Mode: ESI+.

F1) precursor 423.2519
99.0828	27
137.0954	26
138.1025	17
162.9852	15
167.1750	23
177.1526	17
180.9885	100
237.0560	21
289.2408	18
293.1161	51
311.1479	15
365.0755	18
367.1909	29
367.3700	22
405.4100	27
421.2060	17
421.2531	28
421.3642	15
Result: Best ion formula, uncertain: C20H40O7P+. This scan alone may not settle the call. Retention time: 546 s.

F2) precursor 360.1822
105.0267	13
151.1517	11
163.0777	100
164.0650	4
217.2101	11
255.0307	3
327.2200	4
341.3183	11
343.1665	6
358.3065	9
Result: Ion formula C20H26NO5+; adduct and structure open. This scan alone may not settle the call. Much of the strong signal is not assigned to this ion. Retention time: 531 s.

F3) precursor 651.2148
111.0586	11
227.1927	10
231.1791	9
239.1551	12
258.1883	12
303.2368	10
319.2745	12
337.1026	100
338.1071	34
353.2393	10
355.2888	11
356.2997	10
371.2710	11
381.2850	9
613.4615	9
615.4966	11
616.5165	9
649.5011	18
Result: Ion formula C36H36NaO10+; adduct and structure open. This scan alone may not settle the call. Confidence 0.93. Retention time: 538 s.

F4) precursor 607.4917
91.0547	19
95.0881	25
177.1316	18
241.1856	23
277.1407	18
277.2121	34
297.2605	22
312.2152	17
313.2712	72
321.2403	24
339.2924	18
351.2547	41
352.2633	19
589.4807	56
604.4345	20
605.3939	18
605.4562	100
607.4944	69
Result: Best ion formula, uncertain: C37H67O6+. Much of the strong signal is not assigned to this ion. Retention time: 548 s.

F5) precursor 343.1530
105.0338	68	C7H5O+
123.0841	13
163.0760	100	C10H11O2+
164.0793	13
216.1512	11
237.1261	14	C17H17O+
266.8310	4
339.3315	9
341.2624	14
341.3010	10
341.3593	38
Result: [M+H]+ of C20H22O5; best candidate, uncertain: Di(propylene glycol) dibenzoate, CC(COCC(C)OC(=O)c1ccccc1)OC(=O)c1ccccc1. Confidence 0.57. Retention time: 537 s.
Chance of each structure for C20H22O5 [M+H]+: 0.57 Di(propylene glycol) dibenzoate, CC(COCC(C)OC(=O)c1ccccc1)OC(=O)c1ccccc1; 0.23 2-(2-benzoyloxypropoxy)propyl benzoate, CC(COC(=O)c1ccccc1)OCC(C)OC(=O)c1ccccc1; 0.12 3-(3-benzoyloxypropoxy)propyl benzoate, O=C(OCCCOCCCOC(=O)c1ccccc1)c1ccccc1; 0.04 3-(2-benzoyloxypropoxy)propyl benzoate, CC(COCCCOC(=O)c1ccccc1)OC(=O)c1ccccc1; 0.04 none of these

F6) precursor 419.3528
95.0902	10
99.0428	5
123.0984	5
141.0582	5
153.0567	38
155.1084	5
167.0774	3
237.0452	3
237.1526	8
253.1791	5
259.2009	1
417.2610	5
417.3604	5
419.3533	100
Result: Best ion formula, uncertain: C27H47O3+. This scan alone may not settle the call. Retention time: 543 s.

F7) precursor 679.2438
133.0972	11	C5H13N2O2+
199.1674	17
207.1369	9
299.1453	8
302.1968	8
325.3030	8
337.1059	67
338.1078	27
365.0576	12
365.1306	100
366.1404	24
377.2239	9
424.2983	9
496.2651	8
676.5095	9
677.4983	21
677.5458	13
677.5856	9
Result: Best ion formula, uncertain: C35H35N8O5S+. Confidence 0.58. Retention time: 543 s.
Chance of each structure for C35H34N8O5S [M+H]+: 0.20 [C-]#[N+]C(=Cc1cc2c(s1)-c1ccc(N(C)CCOC(=O)NCc3ccc(COc4nc(N)nc5nc[nH]c45)cc3)cc1C2(C)C)C(=O)OC; 0.12 COC(=O)C(C#N)=Cc1cc2c(s1)-c1ccc(N(C)CCOC(=O)NCc3ccc(COc4nc(N)nc5nc[nH]c45)cc3)cc1C2(C)C; 0.68 none of these

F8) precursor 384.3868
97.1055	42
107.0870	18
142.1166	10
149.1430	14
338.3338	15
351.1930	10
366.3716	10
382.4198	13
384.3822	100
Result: Best ion formula, uncertain: C24H50NO2+. This scan alone may not settle the call. Retention time: 539 s.

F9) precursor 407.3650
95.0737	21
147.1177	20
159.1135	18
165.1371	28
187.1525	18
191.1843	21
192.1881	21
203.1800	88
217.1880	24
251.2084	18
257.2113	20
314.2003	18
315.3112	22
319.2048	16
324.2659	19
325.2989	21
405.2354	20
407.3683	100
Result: Best ion formula, uncertain: C30H47+. This scan alone may not settle the call. Much of the strong signal is not assigned to this ion. Retention time: 537 s.

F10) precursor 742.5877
262.2538	100	C18H32N+
263.2589	34
280.2658	13	C18H34NO+
299.0723	12
300.2918	8	C18H38NO2+
544.4983	9	C32H66NO5+
545.5068	11	C40H65+
562.4865	24	C35H64NO4+
562.5207	43	C36H68NO3+
563.5083	14	C36H67O4+
563.5345	15	C37H71O3+
713.4968	8
724.5739	56	C42H78NO8+ (loss of H2O)
725.4954	9
725.5743	30
726.5765	10
739.5405	8
740.5665	8
Result: Tentatively the lipid HexCer 36:2;O3 (C42H79NO9, [M+H]+). Confidence 0.58. Retention time: 542 s.

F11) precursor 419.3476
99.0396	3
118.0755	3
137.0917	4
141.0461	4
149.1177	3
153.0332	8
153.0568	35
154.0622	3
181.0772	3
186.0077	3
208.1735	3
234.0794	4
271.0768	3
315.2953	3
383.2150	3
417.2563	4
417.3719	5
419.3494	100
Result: Best ion formula, uncertain: C27H47O3+. This scan alone may not settle the call. Retention time: 542 s.

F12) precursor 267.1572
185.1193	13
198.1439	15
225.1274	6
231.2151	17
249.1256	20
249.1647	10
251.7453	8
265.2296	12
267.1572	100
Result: Best ion formula, uncertain: C15H23O4+. This scan alone may not settle the call. Retention time: 530 s.

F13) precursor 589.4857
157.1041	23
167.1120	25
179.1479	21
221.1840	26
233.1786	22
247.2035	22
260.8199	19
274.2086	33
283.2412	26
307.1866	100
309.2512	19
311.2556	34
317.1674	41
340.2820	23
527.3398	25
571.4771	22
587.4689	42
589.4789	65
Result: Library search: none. No formula scored well. Neutral losses: H2O to 571.4771. Retention time: 534 s.

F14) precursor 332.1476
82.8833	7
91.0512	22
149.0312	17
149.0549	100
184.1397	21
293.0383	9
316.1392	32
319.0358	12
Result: Best ion formula, uncertain: C18H22NO5+. This scan alone may not settle the call. Much of the strong signal is not assigned to this ion. Retention time: 532 s.

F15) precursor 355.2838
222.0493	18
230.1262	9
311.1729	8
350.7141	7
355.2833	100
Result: Best ion formula, uncertain: C21H39O4+. This scan alone may not settle the call. Retention time: 551 s.

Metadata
Species: Homo sapiens
Instrument: maXis
Preparation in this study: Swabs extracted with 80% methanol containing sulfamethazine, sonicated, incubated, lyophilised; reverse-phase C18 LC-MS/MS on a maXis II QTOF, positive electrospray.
This injection: method: reverse phase C18, positive ESI, maXis II; treatment: decomposition of donor body outdoors; clinical group: deceased; extract: 80% methanol; material: skin swab
Study: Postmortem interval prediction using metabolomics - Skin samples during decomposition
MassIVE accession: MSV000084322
